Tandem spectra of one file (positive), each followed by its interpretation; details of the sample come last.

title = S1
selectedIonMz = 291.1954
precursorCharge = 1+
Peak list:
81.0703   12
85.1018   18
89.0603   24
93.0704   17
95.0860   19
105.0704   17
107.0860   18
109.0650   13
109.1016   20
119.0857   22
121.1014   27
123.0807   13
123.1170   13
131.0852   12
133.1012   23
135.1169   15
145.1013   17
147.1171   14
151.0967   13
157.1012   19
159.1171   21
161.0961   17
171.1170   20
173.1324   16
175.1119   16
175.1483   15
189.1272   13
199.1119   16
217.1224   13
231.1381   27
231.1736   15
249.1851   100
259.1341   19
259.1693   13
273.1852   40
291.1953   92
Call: The ion is C18H27O3+. A better scan would help confirm this. It comes off at 10.1 min.
Peak formulas, by exact mass: 81.0703 C6H9+ | 85.1018 C6H13+ | 93.0704 C7H9+ | 95.0860 C7H11+ | 105.0704 C8H9+ | 107.0860 C8H11+ | 109.0650 C7H9O+ | 109.1016 C8H13+ | 119.0857 C9H11+ | 121.1014 C9H13+ | 123.0807 C8H11O+ | 123.1170 C9H15+ | 131.0852 C10H11+ | 133.1012 C10H13+ | 135.1169 C10H15+ | 145.1013 C11H13+ | 147.1171 C11H15+ | 157.1012 C12H13+ | 159.1171 C12H15+ | 161.0961 C11H13O+ | 171.1170 C13H15+ | 173.1324 C13H17+ | 175.1119 C12H15O+ | 175.1483 C13H19+ | 189.1272 C13H17O+ | 217.1224 C14H17O2+ (C4H10O lost) | 231.1381 C15H19O2+ (C3H8O lost) | 249.1851 C16H25O2+ (C2H2O lost) | 259.1693 C17H23O2+ (CH4O lost) | 273.1852 C18H25O2+ (H2O lost) | 291.1953 precursor

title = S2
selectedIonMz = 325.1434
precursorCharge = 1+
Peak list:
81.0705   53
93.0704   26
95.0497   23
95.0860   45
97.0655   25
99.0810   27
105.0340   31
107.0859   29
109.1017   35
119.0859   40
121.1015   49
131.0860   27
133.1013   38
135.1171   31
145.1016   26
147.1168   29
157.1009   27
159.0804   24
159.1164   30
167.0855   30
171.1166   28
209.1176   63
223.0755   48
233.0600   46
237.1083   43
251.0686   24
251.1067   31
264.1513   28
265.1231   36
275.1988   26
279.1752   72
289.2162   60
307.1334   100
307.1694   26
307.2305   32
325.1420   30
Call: Best ion formula, uncertain: C20H21O4+. It comes off at 10.3 min.
Peak formulas, by exact mass: 81.0705 C6H9+ | 93.0704 C7H9+ | 95.0497 C6H7O+ | 95.0860 C7H11+ | 97.0655 C6H9O+ | 99.0810 C6H11O+ | 105.0340 C7H5O+ | 107.0859 C8H11+ | 109.1017 C8H13+ | 119.0859 C9H11+ | 121.1015 C9H13+ | 131.0860 C10H11+ | 133.1013 C10H13+ | 135.1171 C10H15+ | 145.1016 C11H13+ | 147.1168 C11H15+ | 157.1009 C12H13+ | 159.0804 C11H11O+ | 159.1164 C12H15+ | 167.0855 C13H11+ | 171.1166 C13H15+ | 209.1176 C12H17O3+ | 223.0755 C15H11O2+ | 251.1067 C17H15O2+ (C3H6O2 lost) | 264.1513 C19H20O+• | 265.1231 C18H17O2+ (C2H4O2 lost) | 307.1334 C20H19O3+ (H2O lost) | 325.1420 precursor

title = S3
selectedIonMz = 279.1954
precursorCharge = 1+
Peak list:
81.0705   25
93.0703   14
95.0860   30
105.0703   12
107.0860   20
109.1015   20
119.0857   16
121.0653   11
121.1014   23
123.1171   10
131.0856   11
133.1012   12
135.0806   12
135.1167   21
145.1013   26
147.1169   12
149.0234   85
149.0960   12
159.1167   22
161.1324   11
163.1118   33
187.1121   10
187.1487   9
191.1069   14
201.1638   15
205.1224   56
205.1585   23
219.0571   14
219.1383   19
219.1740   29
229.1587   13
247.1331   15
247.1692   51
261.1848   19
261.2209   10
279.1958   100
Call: The ion is C17H27O3+. It comes off at 10.2 min.
Peak formulas, by exact mass: 81.0705 C6H9+ | 93.0703 C7H9+ | 95.0860 C7H11+ | 105.0703 C8H9+ | 107.0860 C8H11+ | 109.1015 C8H13+ | 119.0857 C9H11+ | 121.0653 C8H9O+ | 121.1014 C9H13+ | 123.1171 C9H15+ | 131.0856 C10H11+ | 133.1012 C10H13+ | 135.0806 C9H11O+ | 135.1167 C10H15+ | 145.1013 C11H13+ | 147.1169 C11H15+ | 149.0960 C10H13O+ | 159.1167 C12H15+ | 161.1324 C12H17+ | 163.1118 C11H15O+ | 187.1487 C14H19+ (C3H8O3 lost) | 191.1069 C12H15O2+ (C5H12O lost) | 201.1638 C15H21+ (C2H6O3 lost) | 205.1224 C13H17O2+ (C4H10O lost) | 205.1585 C14H21O+ (C3H6O2 lost) | 219.1383 C14H19O2+ (C3H8O lost) | 229.1587 C16H21O+ (CH6O2 lost) | 247.1692 C16H23O2+ (CH4O lost) | 279.1958 precursor

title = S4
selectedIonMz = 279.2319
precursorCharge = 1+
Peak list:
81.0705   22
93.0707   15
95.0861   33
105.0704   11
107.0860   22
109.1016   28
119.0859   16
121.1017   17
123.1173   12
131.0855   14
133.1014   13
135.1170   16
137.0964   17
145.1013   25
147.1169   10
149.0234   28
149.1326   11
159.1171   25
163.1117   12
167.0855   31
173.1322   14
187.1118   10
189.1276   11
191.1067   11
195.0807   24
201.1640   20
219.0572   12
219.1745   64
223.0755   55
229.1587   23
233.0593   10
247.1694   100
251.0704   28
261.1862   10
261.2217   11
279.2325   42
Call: The ion is C18H31O2+. A better scan would help confirm this. It comes off at 10.2 min.

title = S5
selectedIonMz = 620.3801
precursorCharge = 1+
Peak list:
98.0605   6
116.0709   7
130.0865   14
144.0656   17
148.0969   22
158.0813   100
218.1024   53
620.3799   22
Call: Formula candidates: C34H54NO9+ 0.63. Assuming C34H54NO9+: fragment formulas: 218.1024 C9H16NO5+, 158.0813 C7H12NO3+. It comes off at 10.3 min.

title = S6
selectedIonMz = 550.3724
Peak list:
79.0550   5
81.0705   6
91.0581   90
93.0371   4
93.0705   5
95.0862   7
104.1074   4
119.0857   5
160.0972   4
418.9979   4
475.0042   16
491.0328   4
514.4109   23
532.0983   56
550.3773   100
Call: Best ion formula, uncertain: C31H52NO7+. A better scan would help confirm this. Some main peaks are unassigned, so the spectrum may be mixed. It comes off at 10.1 min.

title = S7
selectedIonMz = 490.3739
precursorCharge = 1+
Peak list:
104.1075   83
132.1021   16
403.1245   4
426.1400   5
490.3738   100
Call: [M+H]+ of C26H51NO7; probably LDGCC 16:0, CCCCCCCCCCCCCCCC(=O)OCC(O)COC(OCC[N+](C)(C)C)C(=O)[O-] or a near isomer. It comes off at 10.3 min.
Candidates for C26H51NO7 [M+H]+, with the chance of each: 0.81 LDGCC 16:0, CCCCCCCCCCCCCCCC(=O)OCC(O)COC(OCC[N+](C)(C)C)C(=O)[O-] | 0.19 not listed
Peak formulas, by exact mass: 104.1075 C5H14NO+ | 132.1021 C6H14NO2+ | 490.3738 precursor

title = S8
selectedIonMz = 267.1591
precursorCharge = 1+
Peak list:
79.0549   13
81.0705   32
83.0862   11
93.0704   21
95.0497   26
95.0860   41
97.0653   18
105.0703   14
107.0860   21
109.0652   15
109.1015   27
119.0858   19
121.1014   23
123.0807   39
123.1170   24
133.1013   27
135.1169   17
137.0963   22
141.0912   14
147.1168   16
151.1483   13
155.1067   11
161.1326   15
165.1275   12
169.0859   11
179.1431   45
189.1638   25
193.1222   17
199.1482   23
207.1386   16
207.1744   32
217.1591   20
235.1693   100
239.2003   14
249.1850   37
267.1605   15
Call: The ion is C15H23O4+. It comes off at 10.1 min.
Peak formulas, by exact mass: 79.0549 C6H7+ | 81.0705 C6H9+ | 83.0862 C6H11+ | 93.0704 C7H9+ | 95.0497 C6H7O+ | 95.0860 C7H11+ | 97.0653 C6H9O+ | 105.0703 C8H9+ | 107.0860 C8H11+ | 109.0652 C7H9O+ | 109.1015 C8H13+ | 119.0858 C9H11+ | 121.1014 C9H13+ | 123.0807 C8H11O+ | 123.1170 C9H15+ | 133.1013 C10H13+ | 135.1169 C10H15+ | 137.0963 C9H13O+ | 141.0912 C8H13O2+ | 147.1168 C11H15+ | 151.1483 C11H19+ | 155.1067 C9H15O2+ | 161.1326 C12H17+ | 165.1275 C11H17O+ | 169.0859 C9H13O3+ (C6H10O lost) | 179.1431 C12H19O+ (C3H4O3 lost) | 189.1638 C14H21+ (CH2O4 lost) | 193.1222 C12H17O2+ (C3H6O2 lost) | 207.1386 C13H19O2+ (C2H4O2 lost) | 267.1605 precursor

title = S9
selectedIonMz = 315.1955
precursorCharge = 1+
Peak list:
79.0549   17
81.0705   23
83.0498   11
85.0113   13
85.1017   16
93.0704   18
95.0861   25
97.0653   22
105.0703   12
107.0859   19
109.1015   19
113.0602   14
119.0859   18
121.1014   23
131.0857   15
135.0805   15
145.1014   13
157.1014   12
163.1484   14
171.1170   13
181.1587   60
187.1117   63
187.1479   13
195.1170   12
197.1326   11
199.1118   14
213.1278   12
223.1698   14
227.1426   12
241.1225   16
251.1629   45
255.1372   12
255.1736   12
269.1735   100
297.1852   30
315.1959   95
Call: The ion is C20H27O3+. It comes off at 10.1 min.
Peak formulas, by exact mass: 79.0549 C6H7+ | 81.0705 C6H9+ | 83.0498 C5H7O+ | 85.1017 C6H13+ | 93.0704 C7H9+ | 95.0861 C7H11+ | 97.0653 C6H9O+ | 105.0703 C8H9+ | 107.0859 C8H11+ | 109.1015 C8H13+ | 113.0602 C6H9O2+ | 119.0859 C9H11+ | 121.1014 C9H13+ | 131.0857 C10H11+ | 135.0805 C9H11O+ | 145.1014 C11H13+ | 157.1014 C12H13+ | 163.1484 C12H19+ | 171.1170 C13H15+ | 181.1587 C12H21O+ | 187.1117 C13H15O+ | 187.1479 C14H19+ | 195.1170 C15H15+ | 197.1326 C15H17+ | 199.1118 C14H15O+ | 213.1278 C15H17O+ | 223.1698 C14H23O2+ (C6H4O lost) | 241.1225 C16H17O2+ (C4H10O lost) | 297.1852 C20H25O2+ (H2O lost) | 315.1959 precursor

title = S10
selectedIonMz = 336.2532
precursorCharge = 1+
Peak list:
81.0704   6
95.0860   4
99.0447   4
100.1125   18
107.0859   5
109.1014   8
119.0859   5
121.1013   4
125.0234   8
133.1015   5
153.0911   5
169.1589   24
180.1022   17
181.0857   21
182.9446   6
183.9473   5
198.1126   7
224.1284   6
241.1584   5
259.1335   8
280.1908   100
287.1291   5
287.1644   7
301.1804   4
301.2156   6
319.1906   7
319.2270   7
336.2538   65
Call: Likely formula C20H33NO3 ([M+H]+, ion C20H34NO3+). It comes off at 10.2 min.
Peak formulas, by exact mass: 81.0704 C6H9+ | 95.0860 C7H11+ | 99.0447 C5H7O2+ | 100.1125 C6H14N+ | 107.0859 C8H11+ | 109.1014 C8H13+ | 119.0859 C9H11+ | 121.1013 C9H13+ | 125.0234 C6H5O3+ | 133.1015 C10H13+ | 153.0911 C9H13O2+ | 169.1589 C11H21O+ | 180.1022 C10H14NO2+ | 181.0857 C10H13O3+ | 198.1126 C10H16NO3+ | 224.1284 C12H18NO3+ | 280.1908 C16H26NO3+ (C4H8 lost) | 319.2270 C20H31O3+ (NH3 lost) | 336.2538 precursor

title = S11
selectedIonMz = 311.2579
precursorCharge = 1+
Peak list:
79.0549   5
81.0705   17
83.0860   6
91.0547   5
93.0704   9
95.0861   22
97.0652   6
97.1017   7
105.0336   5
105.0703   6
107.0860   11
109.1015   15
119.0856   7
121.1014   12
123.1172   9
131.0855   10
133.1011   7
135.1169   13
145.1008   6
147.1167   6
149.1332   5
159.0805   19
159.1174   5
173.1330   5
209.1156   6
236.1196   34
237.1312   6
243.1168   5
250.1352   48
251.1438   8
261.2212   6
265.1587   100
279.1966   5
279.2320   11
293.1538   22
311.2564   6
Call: The ion is C19H35O3+. Some main peaks are unassigned, so the spectrum may be mixed. It comes off at 10.2 min.

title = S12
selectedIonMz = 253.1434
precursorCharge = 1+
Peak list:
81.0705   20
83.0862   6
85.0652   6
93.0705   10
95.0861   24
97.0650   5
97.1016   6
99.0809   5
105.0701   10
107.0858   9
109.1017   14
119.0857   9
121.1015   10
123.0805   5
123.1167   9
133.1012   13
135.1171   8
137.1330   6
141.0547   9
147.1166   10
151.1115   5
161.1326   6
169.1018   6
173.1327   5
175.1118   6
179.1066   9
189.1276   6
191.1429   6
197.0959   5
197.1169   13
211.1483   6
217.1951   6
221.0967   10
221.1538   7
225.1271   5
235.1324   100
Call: Likely formula C14H20O4 ([M+H]+, ion C14H21O4+). It comes off at 10.3 min.

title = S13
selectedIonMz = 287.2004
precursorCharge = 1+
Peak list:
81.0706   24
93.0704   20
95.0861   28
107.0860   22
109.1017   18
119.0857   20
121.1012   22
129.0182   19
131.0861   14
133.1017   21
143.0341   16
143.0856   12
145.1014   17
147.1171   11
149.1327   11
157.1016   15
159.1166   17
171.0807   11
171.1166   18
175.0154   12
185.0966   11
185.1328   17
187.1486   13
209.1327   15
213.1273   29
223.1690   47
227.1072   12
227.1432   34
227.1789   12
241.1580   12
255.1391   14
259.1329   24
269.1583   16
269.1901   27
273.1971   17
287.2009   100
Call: The ion is C19H27O2+. It comes off at 10.2 min.
Peak formulas, by exact mass: 81.0706 C6H9+ | 93.0704 C7H9+ | 95.0861 C7H11+ | 107.0860 C8H11+ | 109.1017 C8H13+ | 119.0857 C9H11+ | 121.1012 C9H13+ | 131.0861 C10H11+ | 133.1017 C10H13+ | 143.0856 C11H11+ | 145.1014 C11H13+ | 147.1171 C11H15+ | 149.1327 C11H17+ | 157.1016 C12H13+ | 159.1166 C12H15+ | 171.0807 C12H11O+ | 171.1166 C13H15+ | 185.0966 C13H13O+ | 185.1328 C14H17+ | 187.1486 C14H19+ | 209.1327 C16H17+ (C3H10O2 lost) | 213.1273 C15H17O+ (C4H10O lost) | 227.1432 C16H19O+ (C3H8O lost) | 269.1901 C19H25O+ (H2O lost) | 287.2009 precursor

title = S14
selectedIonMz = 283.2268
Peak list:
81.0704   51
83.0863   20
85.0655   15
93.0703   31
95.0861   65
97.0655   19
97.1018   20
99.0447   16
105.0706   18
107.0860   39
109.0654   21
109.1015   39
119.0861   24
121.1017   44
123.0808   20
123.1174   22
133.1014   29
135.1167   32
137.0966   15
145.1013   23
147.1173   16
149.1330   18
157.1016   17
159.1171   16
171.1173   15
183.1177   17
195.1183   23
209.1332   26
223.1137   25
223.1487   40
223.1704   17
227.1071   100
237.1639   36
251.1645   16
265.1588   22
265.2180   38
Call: The ion is C17H31O3+. It comes off at 10.3 min.
Peak formulas, by exact mass: 81.0704 C6H9+ | 83.0863 C6H11+ | 85.0655 C5H9O+ | 93.0703 C7H9+ | 95.0861 C7H11+ | 97.0655 C6H9O+ | 97.1018 C7H13+ | 99.0447 C5H7O2+ | 105.0706 C8H9+ | 107.0860 C8H11+ | 109.0654 C7H9O+ | 109.1015 C8H13+ | 119.0861 C9H11+ | 121.1017 C9H13+ | 123.0808 C8H11O+ | 123.1174 C9H15+ | 133.1014 C10H13+ | 135.1167 C10H15+ | 137.0966 C9H13O+ | 145.1013 C11H13+ | 147.1173 C11H15+ | 149.1330 C11H17+ | 223.1704 C14H23O2+ (C3H8O lost) | 265.2180 C17H29O2+ (H2O lost)

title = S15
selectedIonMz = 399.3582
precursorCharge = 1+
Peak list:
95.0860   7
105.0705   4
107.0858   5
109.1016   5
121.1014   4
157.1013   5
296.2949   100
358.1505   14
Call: Tentatively pendecamaine, CCCCCCCCCCCCCCCC(=O)NCCC[N+](C)(C)CC(=O)[O-] or a related isomer (C23H46N2O3, [M+H]+). Likely class: Carboxylic acids and derivatives. A better scan would help confirm this. It comes off at 10.2 min.
Candidates for C23H46N2O3 [M+H]+, with the chance of each: 0.60 pendecamaine, CCCCCCCCCCCCCCCC(=O)NCCC[N+](C)(C)CC(=O)[O-] | 0.03 Lys-C17:0, CCCCCCCCCCCCCCCCC(=O)NC(CCCCN)C(=O)O (in silico) | 0.37 not listed
Peak formulas, by exact mass: 95.0860 C7H11+ | 105.0705 C8H9+ | 107.0858 C8H11+ | 109.1016 C8H13+ | 121.1014 C9H13+ | 157.1013 C12H13+ | 296.2949 C19H38NO+

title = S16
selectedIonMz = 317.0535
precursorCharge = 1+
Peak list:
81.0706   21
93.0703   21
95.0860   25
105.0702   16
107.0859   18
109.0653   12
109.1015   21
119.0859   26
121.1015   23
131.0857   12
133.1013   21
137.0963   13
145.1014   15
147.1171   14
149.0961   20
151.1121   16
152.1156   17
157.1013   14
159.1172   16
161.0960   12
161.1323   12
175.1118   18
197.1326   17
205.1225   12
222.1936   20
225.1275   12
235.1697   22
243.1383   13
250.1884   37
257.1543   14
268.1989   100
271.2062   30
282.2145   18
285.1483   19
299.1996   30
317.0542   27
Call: Low-mass fragments fit 137.0963 C9H13O+, 109.1015 C8H13+, 109.0653 C7H9O+, 107.0859 C8H11+, 105.0702 C8H9+, 95.0860 C7H11+, 93.0703 C7H9+, 81.0706 C6H9+. It comes off at 10.2 min.

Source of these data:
Source given for the study: environmental samples
Acquired on: Q Exactive
Study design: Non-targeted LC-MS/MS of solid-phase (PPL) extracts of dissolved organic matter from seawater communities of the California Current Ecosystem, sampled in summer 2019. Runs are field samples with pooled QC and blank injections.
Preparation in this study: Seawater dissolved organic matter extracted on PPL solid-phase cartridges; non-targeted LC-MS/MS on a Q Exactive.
Extract: PPL solid-phase extraction
Material: seawater dissolved organic matter, PPL extract
Setting: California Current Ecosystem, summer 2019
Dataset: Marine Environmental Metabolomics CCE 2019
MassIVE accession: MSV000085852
